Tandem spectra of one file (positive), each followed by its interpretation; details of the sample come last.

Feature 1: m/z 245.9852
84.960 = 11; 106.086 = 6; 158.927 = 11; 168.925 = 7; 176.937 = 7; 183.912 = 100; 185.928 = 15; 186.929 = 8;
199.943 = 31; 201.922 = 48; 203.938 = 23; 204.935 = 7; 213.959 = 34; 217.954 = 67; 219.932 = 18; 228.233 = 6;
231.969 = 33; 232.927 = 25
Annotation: Likely inorganic or metal-containing ion. Observed at 797 s.

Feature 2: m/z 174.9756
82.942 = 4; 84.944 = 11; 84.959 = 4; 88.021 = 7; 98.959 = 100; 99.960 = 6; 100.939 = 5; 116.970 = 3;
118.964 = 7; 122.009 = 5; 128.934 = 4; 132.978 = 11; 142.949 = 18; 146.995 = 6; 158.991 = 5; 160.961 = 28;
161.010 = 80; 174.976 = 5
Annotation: Likely inorganic or metal-containing ion. Observed at 798 s.

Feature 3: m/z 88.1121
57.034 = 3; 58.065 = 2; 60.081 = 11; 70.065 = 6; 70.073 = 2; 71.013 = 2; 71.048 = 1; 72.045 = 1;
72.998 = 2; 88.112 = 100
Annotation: Likely formula C5H13N ([M+H]+, ion C5H14N+). Observed at 798 s.

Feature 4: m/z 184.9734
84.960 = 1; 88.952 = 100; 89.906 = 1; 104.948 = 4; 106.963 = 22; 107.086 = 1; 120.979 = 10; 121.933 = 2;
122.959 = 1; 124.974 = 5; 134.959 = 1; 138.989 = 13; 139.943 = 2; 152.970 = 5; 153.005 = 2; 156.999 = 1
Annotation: Likely inorganic or metal-containing ion. Observed at 798 s.

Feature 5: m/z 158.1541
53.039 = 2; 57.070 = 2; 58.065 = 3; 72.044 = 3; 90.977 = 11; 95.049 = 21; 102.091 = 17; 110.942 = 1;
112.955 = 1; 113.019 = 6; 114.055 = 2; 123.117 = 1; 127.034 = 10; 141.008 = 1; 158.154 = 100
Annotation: Ion formula probably C9H20NO+. Observed at 798 s.

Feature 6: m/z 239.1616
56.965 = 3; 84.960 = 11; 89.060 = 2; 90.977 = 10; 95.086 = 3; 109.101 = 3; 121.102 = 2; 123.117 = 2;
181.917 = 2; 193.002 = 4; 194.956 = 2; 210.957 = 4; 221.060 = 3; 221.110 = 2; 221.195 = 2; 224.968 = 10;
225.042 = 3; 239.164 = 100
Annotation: Unknown. Observed at 798 s.

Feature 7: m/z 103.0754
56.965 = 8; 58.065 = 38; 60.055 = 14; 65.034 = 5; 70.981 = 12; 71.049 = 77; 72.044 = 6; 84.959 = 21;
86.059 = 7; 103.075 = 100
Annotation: Likely formula C5H10O2 ([M+H]+, ion C5H11O2+). Observed at 798 s.

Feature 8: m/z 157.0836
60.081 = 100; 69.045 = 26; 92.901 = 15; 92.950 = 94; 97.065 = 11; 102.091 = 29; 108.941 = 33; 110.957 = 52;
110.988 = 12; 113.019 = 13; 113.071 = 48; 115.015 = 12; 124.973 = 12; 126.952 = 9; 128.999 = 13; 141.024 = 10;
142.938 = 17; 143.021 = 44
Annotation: Unassigned. Observed at 798 s.

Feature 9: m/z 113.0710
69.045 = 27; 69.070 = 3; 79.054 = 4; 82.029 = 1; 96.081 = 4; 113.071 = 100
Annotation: [M+H]+ of C5H8N2O; best candidate, uncertain: OCCn1ccnc1. Observed at 798 s.
Assigned peaks: 69.045 C3H5N2+; 82.029 C4H4NO+; 113.071 C5H9N2O+ precursor
Possible structures for C5H8N2O [M+H]+ (probability): 0.59 OCCn1ccnc1; 0.41 other

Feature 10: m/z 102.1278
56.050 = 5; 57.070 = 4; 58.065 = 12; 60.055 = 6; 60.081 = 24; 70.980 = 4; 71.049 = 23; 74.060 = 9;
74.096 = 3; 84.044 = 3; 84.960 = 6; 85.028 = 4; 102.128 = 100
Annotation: Composition C6H16N+; not identified further. Observed at 799 s.

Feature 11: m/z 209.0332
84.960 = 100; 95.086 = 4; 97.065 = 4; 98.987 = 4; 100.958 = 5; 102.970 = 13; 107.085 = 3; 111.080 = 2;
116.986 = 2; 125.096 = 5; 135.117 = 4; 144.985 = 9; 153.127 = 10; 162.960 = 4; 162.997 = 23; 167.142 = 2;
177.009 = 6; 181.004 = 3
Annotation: No annotation. Observed at 799 s.

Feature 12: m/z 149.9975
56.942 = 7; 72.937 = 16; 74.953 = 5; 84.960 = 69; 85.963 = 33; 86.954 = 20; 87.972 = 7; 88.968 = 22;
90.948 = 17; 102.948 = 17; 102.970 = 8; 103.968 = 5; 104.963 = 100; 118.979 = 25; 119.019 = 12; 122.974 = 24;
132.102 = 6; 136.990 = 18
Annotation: Likely inorganic or metal-containing ion. Observed at 800 s.

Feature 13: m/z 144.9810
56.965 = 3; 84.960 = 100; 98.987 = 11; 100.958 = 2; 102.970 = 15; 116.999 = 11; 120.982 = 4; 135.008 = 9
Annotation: Likely inorganic or metal-containing ion. Observed at 800 s.

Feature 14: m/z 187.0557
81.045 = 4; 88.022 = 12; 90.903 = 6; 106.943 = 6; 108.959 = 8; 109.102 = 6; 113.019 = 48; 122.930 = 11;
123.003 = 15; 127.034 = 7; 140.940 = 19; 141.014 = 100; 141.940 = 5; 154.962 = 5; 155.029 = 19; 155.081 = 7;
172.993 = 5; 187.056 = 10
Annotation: Neutral losses: CH4O to 155.029, C2H6O to 141.014. Observed at 800 s.

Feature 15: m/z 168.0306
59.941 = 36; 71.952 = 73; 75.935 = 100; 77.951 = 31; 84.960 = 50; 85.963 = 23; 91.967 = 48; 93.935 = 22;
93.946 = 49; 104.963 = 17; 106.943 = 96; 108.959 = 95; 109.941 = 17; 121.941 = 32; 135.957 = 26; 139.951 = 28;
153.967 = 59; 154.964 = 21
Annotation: Likely inorganic or metal-containing ion. Observed at 801 s.

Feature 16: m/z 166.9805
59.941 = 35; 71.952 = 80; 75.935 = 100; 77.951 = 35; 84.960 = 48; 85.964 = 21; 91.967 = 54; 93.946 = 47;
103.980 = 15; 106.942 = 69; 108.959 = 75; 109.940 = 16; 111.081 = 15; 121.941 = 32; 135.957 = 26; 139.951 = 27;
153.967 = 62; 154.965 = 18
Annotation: Likely inorganic or metal-containing ion. Observed at 801 s.

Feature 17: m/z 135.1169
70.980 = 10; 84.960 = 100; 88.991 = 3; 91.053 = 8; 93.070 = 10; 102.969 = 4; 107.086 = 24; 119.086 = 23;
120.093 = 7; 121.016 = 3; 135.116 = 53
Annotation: Composition C10H15+; not identified further. Some main peaks are unassigned, so the spectrum may be mixed. Observed at 801 s.

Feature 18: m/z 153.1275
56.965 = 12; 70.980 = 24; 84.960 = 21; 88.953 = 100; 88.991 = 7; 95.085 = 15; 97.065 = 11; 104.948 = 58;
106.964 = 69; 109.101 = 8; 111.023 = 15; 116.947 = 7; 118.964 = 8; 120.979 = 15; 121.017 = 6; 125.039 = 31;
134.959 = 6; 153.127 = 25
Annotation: Ion formula probably C10H17O+. This ion alone may not settle the call. Some main peaks are unassigned, so the spectrum may be mixed. Observed at 801 s.

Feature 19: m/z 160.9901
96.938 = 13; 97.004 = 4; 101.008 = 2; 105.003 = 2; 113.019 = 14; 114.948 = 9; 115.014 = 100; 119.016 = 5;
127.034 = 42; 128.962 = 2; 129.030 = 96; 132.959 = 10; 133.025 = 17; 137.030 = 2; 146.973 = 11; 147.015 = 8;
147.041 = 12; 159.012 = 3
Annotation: Probably not a sample metabolite as such: magnesium adduct ion, MgC7H5OS+. Observed at 802 s.

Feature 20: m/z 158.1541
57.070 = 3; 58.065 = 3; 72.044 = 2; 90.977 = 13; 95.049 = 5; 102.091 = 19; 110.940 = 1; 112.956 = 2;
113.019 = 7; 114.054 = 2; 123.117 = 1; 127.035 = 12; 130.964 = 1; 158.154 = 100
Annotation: Ion formula probably C9H20NO+. Observed at 802 s.

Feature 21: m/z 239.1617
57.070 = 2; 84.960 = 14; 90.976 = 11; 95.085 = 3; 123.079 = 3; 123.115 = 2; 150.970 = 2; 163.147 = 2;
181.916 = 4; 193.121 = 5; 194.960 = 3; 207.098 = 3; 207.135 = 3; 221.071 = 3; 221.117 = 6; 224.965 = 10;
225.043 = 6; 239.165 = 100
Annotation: Neutral losses: CH4O to 207.135. Observed at 802 s.

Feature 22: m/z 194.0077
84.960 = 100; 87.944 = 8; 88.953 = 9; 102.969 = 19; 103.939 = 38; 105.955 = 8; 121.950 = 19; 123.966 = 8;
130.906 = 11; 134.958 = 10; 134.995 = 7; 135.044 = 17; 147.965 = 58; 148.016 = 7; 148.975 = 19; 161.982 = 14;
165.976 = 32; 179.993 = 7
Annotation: Likely inorganic or metal-containing ion. Observed at 802 s.

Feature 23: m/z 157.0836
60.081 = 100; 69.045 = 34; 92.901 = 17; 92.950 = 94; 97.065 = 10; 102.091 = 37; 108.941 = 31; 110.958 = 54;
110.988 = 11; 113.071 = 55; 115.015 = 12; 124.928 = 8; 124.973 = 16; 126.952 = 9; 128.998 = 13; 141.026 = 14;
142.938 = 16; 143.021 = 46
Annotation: Not annotated. Observed at 803 s.

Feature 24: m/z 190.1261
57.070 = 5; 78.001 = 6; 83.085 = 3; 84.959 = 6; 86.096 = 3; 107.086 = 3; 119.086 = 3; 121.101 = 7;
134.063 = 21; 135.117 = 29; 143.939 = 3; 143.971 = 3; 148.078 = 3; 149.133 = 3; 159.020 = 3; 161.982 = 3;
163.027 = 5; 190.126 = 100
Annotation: Ion formula probably C9H20NOS+. Observed at 803 s.
Assigned peaks: 57.070 C4H9+; 78.001 CH4NOS+; 83.085 C6H11+; 86.096 C5H12N+; 107.086 C8H11+; 121.101 C9H13+; 134.063 C5H12NOS+; 148.078 C6H14NOS+; 190.126 C9H20NOS+ precursor

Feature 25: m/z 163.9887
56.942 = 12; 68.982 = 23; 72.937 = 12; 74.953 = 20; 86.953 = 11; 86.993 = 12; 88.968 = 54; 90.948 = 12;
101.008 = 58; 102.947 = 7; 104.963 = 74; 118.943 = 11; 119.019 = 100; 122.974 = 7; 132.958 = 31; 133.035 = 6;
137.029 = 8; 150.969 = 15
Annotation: Likely inorganic or metal-containing ion. Observed at 803 s.

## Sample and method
Species: Mus musculus
MS platform: Q Exactive HF
This injection: material: pancreatic islets
Project: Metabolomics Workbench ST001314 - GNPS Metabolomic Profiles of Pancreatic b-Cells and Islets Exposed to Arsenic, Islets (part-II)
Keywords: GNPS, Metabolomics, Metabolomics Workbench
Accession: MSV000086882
